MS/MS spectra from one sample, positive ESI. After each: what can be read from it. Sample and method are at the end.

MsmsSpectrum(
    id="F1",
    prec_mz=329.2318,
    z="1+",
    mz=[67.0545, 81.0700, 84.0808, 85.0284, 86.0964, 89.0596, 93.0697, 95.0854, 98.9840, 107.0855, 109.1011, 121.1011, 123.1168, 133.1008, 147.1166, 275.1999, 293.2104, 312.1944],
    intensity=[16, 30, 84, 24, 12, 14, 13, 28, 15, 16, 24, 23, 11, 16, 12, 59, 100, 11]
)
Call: Losses from the precursor: 2 H2O to 293.2104, 3 H2O to 275.1999. By mass alone: 123.1168 C9H15+, 121.1011 C9H13+, 109.1011 C8H13+, 107.0855 C8H11+, 95.0854 C7H11+, 93.0697 C7H9+, 89.0596 C4H9O2+, 86.0964 C5H12N+, 85.0284 C4H5O2+, 84.0808 C5H10N+, 81.0700 C6H9+, 67.0545 C5H7+. RT 309 s.

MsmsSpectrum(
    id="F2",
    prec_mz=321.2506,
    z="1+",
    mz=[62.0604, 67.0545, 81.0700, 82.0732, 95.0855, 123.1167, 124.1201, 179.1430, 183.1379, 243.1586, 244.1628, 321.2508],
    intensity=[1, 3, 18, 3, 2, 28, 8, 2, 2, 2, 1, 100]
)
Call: Likely formula C17H34N2O2 ([M+Na]+, ion C17H34N2NaO2+). This ion alone may not settle the call. RT 311 s.
Assigned peaks: 321.2508 C17H34N2NaO2+ (precursor); 183.1379 C11H19O2+; 179.1430 C12H19O+; 123.1167 C9H15+; 95.0855 C7H11+; 81.0700 C6H9+; 67.0545 C5H7+; 62.0604 C2H8NO+

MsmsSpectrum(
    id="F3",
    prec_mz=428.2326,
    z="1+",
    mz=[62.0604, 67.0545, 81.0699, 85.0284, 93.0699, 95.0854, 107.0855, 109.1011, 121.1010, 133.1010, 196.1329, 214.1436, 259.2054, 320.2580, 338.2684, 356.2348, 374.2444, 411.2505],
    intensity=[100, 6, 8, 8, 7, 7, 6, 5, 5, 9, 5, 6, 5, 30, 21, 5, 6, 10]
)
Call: By mass alone: 121.1010 C9H13+, 109.1011 C8H13+, 107.0855 C8H11+, 95.0854 C7H11+, 93.0699 C7H9+, 85.0284 C4H5O2+, 81.0699 C6H9+, 67.0545 C5H7+, 62.0604 C2H8NO+. RT 311 s.

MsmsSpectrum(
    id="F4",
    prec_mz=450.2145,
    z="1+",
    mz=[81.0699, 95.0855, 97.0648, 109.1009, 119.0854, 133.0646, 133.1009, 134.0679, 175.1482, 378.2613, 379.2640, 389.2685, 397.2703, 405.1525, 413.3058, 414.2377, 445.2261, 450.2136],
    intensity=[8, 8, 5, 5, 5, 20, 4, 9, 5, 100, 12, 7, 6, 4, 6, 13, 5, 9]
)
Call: Losses from the precursor: HCl to 414.2377. By mass alone: 109.1009 C8H13+, 95.0855 C7H11+, 81.0699 C6H9+. RT 312 s.

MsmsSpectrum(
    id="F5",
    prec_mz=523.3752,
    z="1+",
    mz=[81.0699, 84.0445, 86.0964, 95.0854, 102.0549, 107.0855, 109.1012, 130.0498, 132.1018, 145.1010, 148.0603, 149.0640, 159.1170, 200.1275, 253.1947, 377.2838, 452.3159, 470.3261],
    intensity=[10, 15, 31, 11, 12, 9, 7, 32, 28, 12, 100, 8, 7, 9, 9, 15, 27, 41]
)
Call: By mass alone: 159.1170 C12H15+, 145.1010 C11H13+, 132.1018 C6H14NO2+, 130.0498 C5H8NO3+, 109.1012 C8H13+, 107.0855 C8H11+, 102.0549 C4H8NO2+, 95.0854 C7H11+, 86.0964 C5H12N+, 84.0445 C4H6NO+, 81.0699 C6H9+. RT 313 s.

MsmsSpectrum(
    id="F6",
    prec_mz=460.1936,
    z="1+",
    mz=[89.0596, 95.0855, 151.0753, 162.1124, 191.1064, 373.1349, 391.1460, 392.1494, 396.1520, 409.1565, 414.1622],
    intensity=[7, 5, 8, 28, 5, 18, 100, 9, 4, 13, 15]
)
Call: By mass alone: 162.1124 C7H16NO3+, 89.0596 C4H9O2+. RT 314 s.

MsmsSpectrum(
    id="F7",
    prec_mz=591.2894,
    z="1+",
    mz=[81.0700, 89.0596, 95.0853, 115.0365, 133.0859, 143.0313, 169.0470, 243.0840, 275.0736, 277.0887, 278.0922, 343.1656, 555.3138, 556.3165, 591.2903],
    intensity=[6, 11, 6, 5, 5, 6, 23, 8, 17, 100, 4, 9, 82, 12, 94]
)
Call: Losses from the precursor: HCl to 555.3138. By mass alone: 95.0853 C7H11+, 89.0596 C4H9O2+, 81.0700 C6H9+. RT 315 s.

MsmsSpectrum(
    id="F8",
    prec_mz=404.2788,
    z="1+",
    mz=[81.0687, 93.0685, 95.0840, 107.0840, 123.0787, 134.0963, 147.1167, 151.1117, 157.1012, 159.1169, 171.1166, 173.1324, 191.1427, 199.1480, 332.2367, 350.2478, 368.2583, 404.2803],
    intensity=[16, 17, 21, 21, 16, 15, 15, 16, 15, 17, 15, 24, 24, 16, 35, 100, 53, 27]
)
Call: Likely formula C24H37NO4 ([M+H]+, ion C24H38NO4+). RT 315 s.
Assigned peaks: 404.2803 C24H38NO4+ (precursor); 368.2583 C24H34NO2+; 350.2478 C24H32NO+; 332.2367 C24H30N+; 199.1480 C15H19+; 191.1427 C13H19O+; 173.1324 C13H17+; 171.1166 C13H15+; 159.1169 C12H15+; 157.1012 C12H13+; 151.1117 C10H15O+; 147.1167 C11H15+; 134.0963 C9H12N+

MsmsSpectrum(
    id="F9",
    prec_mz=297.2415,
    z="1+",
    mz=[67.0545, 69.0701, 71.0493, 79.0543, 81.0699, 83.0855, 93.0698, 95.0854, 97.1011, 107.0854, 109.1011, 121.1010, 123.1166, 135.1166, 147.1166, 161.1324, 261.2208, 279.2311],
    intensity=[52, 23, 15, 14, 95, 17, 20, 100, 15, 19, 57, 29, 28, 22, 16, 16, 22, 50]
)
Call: Tentatively the lipid FA 18:1;O2 (C18H34O4, [M+H-H2O]+). RT 316 s.
Assigned peaks: 279.2311 C18H31O2+; 261.2208 C18H29O+; 161.1324 C12H17+; 147.1166 C11H15+; 135.1166 C10H15+; 123.1166 C9H15+; 121.1010 C9H13+; 109.1011 C8H13+; 107.0854 C8H11+; 97.1011 C7H13+; 95.0854 C7H11+; 93.0698 C7H9+; 83.0855 C6H11+; 81.0699 C6H9+; 79.0543 C6H7+; 71.0493 C4H7O+; 69.0701 C5H9+; 67.0545 C5H7+

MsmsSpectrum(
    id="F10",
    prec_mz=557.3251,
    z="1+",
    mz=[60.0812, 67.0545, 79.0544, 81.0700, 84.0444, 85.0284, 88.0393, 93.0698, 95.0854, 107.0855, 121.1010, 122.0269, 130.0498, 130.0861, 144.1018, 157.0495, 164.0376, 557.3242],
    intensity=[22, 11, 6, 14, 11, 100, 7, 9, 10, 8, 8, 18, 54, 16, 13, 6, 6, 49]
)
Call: Candidate ion formulas, none certain: C28H49N2O7S+ (score 0.19, explains 100%). By mass alone: 157.0495 C7H9O4+, 144.1018 C7H14NO2+, 130.0861 C6H12NO2+, 130.0498 C5H8NO3+, 121.1010 C9H13+, 107.0855 C8H11+, 95.0854 C7H11+, 93.0698 C7H9+, 88.0393 C3H6NO2+, 85.0284 C4H5O2+, 84.0444 C4H6NO+, 81.0700 C6H9+, 79.0544 C6H7+, 67.0545 C5H7+, 60.0812 C3H10N+. RT 322 s.

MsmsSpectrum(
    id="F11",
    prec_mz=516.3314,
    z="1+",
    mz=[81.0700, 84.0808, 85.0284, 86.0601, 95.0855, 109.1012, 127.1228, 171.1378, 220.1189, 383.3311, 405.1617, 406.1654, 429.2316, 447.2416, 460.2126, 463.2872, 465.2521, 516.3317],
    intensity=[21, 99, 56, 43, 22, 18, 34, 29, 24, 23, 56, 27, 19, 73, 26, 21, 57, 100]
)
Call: Tentative composition C30H46NO6+. RT 322 s.
Assigned peaks: 516.3317 C30H46NO6+ (precursor); 383.3311 C27H43O+; 171.1378 C10H19O2+; 109.1012 C8H13+; 95.0855 C7H11+; 86.0601 C4H8NO+; 85.0284 C4H5O2+; 84.0808 C5H10N+; 81.0700 C6H9+

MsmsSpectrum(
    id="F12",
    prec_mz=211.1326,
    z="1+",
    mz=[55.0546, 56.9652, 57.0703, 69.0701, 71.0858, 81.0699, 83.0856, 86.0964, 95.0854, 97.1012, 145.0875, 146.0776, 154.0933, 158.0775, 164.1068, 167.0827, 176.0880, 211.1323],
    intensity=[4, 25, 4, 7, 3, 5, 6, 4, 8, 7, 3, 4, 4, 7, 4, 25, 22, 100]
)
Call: By mass alone: 164.1068 C10H14NO+, 97.1012 C7H13+, 95.0854 C7H11+, 86.0964 C5H12N+, 83.0856 C6H11+, 81.0699 C6H9+, 71.0858 C5H11+, 69.0701 C5H9+, 57.0703 C4H9+, 55.0546 C4H7+. RT 323 s.

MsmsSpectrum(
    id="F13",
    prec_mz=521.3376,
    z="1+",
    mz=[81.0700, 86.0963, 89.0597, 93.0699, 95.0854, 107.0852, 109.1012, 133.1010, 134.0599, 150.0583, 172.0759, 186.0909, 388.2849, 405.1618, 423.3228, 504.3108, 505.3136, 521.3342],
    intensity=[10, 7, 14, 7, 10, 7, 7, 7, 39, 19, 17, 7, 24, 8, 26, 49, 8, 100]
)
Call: Losses from the precursor: NH3 to 504.3108. By mass alone: 109.1012 C8H13+, 107.0852 C8H11+, 95.0854 C7H11+, 93.0699 C7H9+, 89.0597 C4H9O2+, 86.0963 C5H12N+, 81.0700 C6H9+. RT 323 s.

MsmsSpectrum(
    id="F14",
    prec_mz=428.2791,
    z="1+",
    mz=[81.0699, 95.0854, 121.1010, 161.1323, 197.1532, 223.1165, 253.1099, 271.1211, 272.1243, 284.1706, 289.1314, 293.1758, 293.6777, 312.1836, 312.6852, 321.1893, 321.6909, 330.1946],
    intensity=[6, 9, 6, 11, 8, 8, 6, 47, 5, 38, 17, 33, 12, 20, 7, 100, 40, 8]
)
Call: Tentative composition C26H38NO4+. A better scan would help confirm this. Much of the strong signal is not assigned to this ion. RT 325 s.

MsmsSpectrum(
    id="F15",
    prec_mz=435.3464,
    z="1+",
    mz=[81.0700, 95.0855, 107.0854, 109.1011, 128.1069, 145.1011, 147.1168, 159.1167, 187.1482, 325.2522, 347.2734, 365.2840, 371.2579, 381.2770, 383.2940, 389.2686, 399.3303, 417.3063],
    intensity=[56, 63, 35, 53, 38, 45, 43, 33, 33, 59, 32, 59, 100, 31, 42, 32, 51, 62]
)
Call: Tentative composition C27H47O4+. RT 325 s.
Assigned peaks: 383.2940 C26H39O2+; 365.2840 C26H37O+; 347.2734 C26H35+; 187.1482 C14H19+; 159.1167 C12H15+; 147.1168 C11H15+; 145.1011 C11H13+; 109.1011 C8H13+; 107.0854 C8H11+; 95.0855 C7H11+; 81.0700 C6H9+

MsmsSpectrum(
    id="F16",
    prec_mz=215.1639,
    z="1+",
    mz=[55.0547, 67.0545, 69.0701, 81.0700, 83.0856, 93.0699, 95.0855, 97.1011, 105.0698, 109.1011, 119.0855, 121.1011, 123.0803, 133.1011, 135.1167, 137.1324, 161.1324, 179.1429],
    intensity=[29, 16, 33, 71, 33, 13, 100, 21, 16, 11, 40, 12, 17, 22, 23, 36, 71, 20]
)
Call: Likely formula C12H22O3 ([M+H]+, ion C12H23O3+). RT 327 s.
Assigned peaks: 179.1429 C12H19O+; 161.1324 C12H17+; 137.1324 C10H17+; 135.1167 C10H15+; 121.1011 C9H13+; 119.0855 C9H11+; 109.1011 C8H13+; 105.0698 C8H9+; 97.1011 C7H13+; 95.0855 C7H11+; 93.0699 C7H9+; 83.0856 C6H11+; 81.0700 C6H9+; 69.0701 C5H9+; 67.0545 C5H7+; 55.0547 C4H7+

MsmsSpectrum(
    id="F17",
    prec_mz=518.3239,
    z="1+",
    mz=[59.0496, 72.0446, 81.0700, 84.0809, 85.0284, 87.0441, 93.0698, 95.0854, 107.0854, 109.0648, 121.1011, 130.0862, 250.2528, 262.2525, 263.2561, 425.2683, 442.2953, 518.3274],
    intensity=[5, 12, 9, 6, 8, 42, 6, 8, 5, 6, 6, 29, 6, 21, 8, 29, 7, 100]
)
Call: Candidate ion formulas, none certain: C26H49NO7P+ (score 0.62, explains 91%). The first would be C26H48NO7P as [M+H]+. If C26H49NO7P+: main product ions: 262.2525 C18H32N+, 250.2528 C17H32N+, 130.0862 C6H12NO2+, 121.1011 C9H13+, 109.0648 C7H9O+, 107.0854 C8H11+, 95.0854 C7H11+, 93.0698 C7H9+, 87.0441 C4H7O2+, 85.0284 C4H5O2+, 84.0809 C5H10N+, 81.0700 C6H9+, 72.0446 C3H6NO+, 59.0496 C3H7O+. RT 327 s.

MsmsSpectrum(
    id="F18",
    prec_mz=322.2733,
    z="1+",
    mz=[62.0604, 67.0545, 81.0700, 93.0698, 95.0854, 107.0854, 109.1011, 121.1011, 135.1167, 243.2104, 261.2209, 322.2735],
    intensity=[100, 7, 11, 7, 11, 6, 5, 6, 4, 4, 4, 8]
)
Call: Tentatively the lipid NAE 18:3 (C20H35NO2, [M+H]+). RT 329 s.
Assigned peaks: 322.2735 C20H36NO2+ (precursor); 261.2209 C18H29O+; 243.2104 C18H27+; 135.1167 C10H15+; 121.1011 C9H13+; 109.1011 C8H13+; 107.0854 C8H11+; 95.0854 C7H11+; 93.0698 C7H9+; 81.0700 C6H9+; 67.0545 C5H7+; 62.0604 C2H8NO+

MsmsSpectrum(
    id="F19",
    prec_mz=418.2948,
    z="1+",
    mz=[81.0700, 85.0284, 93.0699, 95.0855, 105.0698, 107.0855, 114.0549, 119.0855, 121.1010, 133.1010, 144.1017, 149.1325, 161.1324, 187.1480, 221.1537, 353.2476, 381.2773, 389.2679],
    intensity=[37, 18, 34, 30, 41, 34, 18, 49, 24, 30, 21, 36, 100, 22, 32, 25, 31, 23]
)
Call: Tentative composition C25H40NO4+. RT 329 s.
Assigned peaks: 389.2679 C24H37O4+; 353.2476 C24H33O2+; 221.1537 C14H21O2+; 187.1480 C14H19+; 161.1324 C12H17+; 149.1325 C11H17+; 144.1017 C7H14NO2+; 121.1010 C9H13+; 119.0855 C9H11+; 114.0549 C5H8NO2+; 107.0855 C8H11+; 105.0698 C8H9+; 95.0855 C7H11+; 93.0699 C7H9+; 85.0284 C4H5O2+; 81.0700 C6H9+

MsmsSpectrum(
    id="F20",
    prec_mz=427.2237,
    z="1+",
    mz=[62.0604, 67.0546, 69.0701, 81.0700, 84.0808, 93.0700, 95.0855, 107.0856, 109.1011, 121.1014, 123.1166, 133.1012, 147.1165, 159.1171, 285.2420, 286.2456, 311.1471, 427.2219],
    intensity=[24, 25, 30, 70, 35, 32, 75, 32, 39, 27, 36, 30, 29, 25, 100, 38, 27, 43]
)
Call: By mass alone: 159.1171 C12H15+, 147.1165 C11H15+, 123.1166 C9H15+, 121.1014 C9H13+, 109.1011 C8H13+, 107.0856 C8H11+, 95.0855 C7H11+, 93.0700 C7H9+, 84.0808 C5H10N+, 81.0700 C6H9+, 69.0701 C5H9+, 67.0546 C5H7+, 62.0604 C2H8NO+. RT 329 s.

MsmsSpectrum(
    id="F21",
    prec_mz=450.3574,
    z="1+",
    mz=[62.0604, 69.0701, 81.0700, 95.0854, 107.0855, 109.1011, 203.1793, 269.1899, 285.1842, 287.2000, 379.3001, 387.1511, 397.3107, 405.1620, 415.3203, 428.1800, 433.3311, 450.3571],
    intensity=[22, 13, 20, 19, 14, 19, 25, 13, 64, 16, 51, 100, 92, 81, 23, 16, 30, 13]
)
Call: Composition C27H48NO4+; not identified further. RT 331 s.
Assigned peaks: 450.3571 C27H48NO4+ (precursor); 433.3311 C27H45O4+; 415.3203 C27H43O3+; 397.3107 C27H41O2+; 379.3001 C27H39O+; 203.1793 C15H23+; 109.1011 C8H13+; 107.0855 C8H11+; 95.0854 C7H11+; 81.0700 C6H9+; 69.0701 C5H9+

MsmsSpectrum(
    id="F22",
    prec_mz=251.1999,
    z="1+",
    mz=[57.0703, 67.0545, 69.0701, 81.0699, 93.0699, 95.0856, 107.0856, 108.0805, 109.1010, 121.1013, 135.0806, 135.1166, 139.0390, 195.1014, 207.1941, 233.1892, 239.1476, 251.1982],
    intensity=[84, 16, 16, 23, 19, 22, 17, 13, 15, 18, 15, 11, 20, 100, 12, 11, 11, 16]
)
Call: Composition C16H27O2+; not identified further. RT 334 s.
Assigned peaks: 251.1982 C16H27O2+ (precursor); 233.1892 C16H25O+; 135.1166 C10H15+; 135.0806 C9H11O+; 121.1013 C9H13+; 109.1010 C8H13+; 107.0856 C8H11+; 95.0856 C7H11+; 93.0699 C7H9+; 81.0699 C6H9+; 69.0701 C5H9+; 67.0545 C5H7+; 57.0703 C4H9+

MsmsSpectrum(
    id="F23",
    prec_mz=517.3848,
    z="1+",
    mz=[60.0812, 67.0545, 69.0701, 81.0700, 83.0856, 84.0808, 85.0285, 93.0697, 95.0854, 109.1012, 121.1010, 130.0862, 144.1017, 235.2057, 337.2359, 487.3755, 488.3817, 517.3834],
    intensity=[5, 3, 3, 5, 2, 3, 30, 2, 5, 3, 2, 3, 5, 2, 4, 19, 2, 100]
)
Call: Candidate ion formulas, none certain: C27H53N2O7+ (score 0.33, explains 95%). Losses from the precursor: CH2O to 487.3755. By mass alone: 144.1017 C7H14NO2+, 130.0862 C6H12NO2+, 121.1010 C9H13+, 109.1012 C8H13+, 95.0854 C7H11+, 93.0697 C7H9+, 85.0285 C4H5O2+, 84.0808 C5H10N+, 83.0856 C6H11+, 81.0700 C6H9+, 69.0701 C5H9+, 67.0545 C5H7+, 60.0812 C3H10N+. RT 337 s.

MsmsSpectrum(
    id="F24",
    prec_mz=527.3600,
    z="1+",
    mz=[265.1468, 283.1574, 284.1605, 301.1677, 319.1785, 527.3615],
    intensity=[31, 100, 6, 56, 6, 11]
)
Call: Candidate ion formulas, none certain: C28H52N2O5P+ (score 0.69, explains 90%); C26H57O6P2+ (score 0.08, explains 93%). The first would be C28H51N2O5P as [M+H]+. If C28H52N2O5P+: main product ions: 319.1785 C14H28N2O4P+, 301.1677 C14H26N2O3P+. RT 337 s.

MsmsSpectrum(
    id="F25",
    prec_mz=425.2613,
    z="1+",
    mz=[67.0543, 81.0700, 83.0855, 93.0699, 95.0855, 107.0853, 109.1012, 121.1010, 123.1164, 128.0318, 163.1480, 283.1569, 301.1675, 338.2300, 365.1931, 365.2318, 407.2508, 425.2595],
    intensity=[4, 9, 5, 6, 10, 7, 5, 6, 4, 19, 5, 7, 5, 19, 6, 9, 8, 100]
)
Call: Likely formula C20H38N2O6 ([M+Na]+, ion C20H38N2NaO6+). This ion alone may not settle the call. RT 339 s.
Assigned peaks: 425.2595 C20H38N2NaO6+ (precursor); 407.2508 C20H36N2NaO5+; 365.1931 C18H30NaO6+; 338.2300 C17H33NNaO4+; 163.1480 C12H19+; 128.0318 C3H7NNaO3+; 123.1164 C9H15+; 121.1010 C9H13+; 109.1012 C8H13+; 107.0853 C8H11+; 95.0855 C7H11+; 93.0699 C7H9+; 83.0855 C6H11+; 81.0700 C6H9+; 67.0543 C5H7+

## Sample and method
Organism: Homo sapiens
MS platform: Q Exactive
Study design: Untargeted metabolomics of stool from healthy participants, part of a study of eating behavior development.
Method: C18 RP-UHPLC, Q Exactive, positive mode
Extract: ethanol-water (9:1)
Clinical group: healthy
Material: stool
Data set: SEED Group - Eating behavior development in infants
